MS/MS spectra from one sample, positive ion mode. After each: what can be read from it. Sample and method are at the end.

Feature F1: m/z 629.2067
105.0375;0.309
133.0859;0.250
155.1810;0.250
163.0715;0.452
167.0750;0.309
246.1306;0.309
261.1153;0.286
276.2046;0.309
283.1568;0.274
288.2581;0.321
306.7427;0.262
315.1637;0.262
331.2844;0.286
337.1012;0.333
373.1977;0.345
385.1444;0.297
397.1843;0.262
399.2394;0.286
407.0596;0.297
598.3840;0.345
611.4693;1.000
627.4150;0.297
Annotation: Ion formula probably C26H38NaO16+. This ion alone may not settle the call. Elutes at 415 s.

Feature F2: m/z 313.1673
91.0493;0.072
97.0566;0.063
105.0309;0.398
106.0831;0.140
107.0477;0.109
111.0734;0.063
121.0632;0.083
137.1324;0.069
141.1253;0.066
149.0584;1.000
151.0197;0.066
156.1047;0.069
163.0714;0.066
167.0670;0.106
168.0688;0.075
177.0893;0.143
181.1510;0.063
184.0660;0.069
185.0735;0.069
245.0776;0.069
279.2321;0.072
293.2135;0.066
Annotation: Ion formula probably C17H21N4O2+. This scan alone may not settle the call. Elutes at 353 s.
Ranked candidates for C17H20N4O2 [M+H]+: c1cnc(N2CCN(Cc3ccc4c(c3)OCCO4)CC2)nc1, p=0.20 | something else, p=0.80
Assigned peaks: m/z 91.0493 C2H7N2O2+ | m/z 107.0477 C7H7O+ | m/z 121.0632 C8H9O+ | m/z 137.1324 C10H17+ | m/z 149.0584 C9H9O2+ | m/z 177.0893 C11H13O2+

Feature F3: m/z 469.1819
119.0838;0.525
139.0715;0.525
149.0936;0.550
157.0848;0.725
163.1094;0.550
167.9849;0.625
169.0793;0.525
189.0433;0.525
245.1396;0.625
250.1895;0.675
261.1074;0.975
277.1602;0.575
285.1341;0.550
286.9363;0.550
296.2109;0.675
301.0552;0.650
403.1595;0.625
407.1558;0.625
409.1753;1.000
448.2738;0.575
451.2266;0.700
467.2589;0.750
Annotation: Ion formula probably C25H29N2O5S+. This scan alone may not settle the call. Elutes at 293 s.
Assigned peaks: m/z 119.0838 C9H11+ | m/z 139.0715 C3H11N2O4+ | m/z 149.0936 C10H13O+ | m/z 157.0848 C8H13O3+ | m/z 163.1094 C11H15O+ | m/z 407.1558 C23H23N2O5+

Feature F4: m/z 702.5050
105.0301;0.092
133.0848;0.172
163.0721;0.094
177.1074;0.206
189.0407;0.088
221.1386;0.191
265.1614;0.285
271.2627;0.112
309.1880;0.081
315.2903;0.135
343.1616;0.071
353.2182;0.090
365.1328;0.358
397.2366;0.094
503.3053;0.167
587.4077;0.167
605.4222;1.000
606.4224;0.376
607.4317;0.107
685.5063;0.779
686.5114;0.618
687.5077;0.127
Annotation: Ion formula probably C38H73NO8P+. The call may need more than this one scan. Elutes at 397 s.
Assigned peaks: m/z 271.2627 C17H35O2+ | m/z 503.3053 C26H48O7P+ | m/z 587.4077 C32H60O7P+ | m/z 606.4224 C35H61NO5P+ | m/z 607.4317 C32H64O8P+

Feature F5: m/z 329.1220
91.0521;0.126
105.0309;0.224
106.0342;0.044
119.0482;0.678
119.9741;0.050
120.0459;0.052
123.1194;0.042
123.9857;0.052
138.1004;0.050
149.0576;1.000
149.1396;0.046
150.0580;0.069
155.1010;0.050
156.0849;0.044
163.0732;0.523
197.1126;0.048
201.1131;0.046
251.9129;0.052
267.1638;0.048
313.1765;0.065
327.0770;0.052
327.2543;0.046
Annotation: Ion formula probably C16H17N4O4+. Elutes at 342 s.
Assigned peaks: m/z 91.0521 C7H7+ | m/z 119.0482 C8H7O+ | m/z 138.1004 C7H12N3+

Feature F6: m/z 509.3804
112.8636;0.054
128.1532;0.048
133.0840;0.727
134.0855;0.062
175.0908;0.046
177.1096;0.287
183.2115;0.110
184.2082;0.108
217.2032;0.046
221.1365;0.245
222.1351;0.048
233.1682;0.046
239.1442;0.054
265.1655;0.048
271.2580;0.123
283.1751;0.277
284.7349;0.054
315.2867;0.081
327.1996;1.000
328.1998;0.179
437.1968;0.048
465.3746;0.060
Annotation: Ion formula probably C30H53O6+. This scan alone may not settle the call. Some main peaks are unassigned, so the spectrum may be mixed. Elutes at 414 s.

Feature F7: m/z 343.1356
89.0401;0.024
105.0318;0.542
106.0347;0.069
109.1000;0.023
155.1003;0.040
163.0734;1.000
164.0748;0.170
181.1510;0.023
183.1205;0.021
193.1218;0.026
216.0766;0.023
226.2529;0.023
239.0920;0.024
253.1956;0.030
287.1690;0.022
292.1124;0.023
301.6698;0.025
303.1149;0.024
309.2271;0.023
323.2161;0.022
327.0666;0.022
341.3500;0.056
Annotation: Ion formula probably C16H23O8+. Elutes at 353 s.
Ranked candidates for C16H22O8 [M+H]+: O=C(OCCCOC1OC(CO)C(O)C(O)C1O)c1ccccc1 (in silico), p=0.10 | something else, p=0.90
Assigned peaks: m/z 105.0318 C7H5O+ | m/z 163.0734 C10H11O2+

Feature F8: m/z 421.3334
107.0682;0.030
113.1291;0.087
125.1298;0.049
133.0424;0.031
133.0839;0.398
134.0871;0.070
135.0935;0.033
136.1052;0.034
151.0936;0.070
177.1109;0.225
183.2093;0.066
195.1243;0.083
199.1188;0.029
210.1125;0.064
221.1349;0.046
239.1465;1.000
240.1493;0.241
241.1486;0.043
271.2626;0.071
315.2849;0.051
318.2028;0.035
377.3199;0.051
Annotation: Ion formula probably C26H45O4+. This scan alone may not settle the call. Some main peaks are unassigned, so the spectrum may be mixed. Elutes at 407 s.

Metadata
Species: Homo sapiens
MS platform: maXis
Material: skin swab
Project: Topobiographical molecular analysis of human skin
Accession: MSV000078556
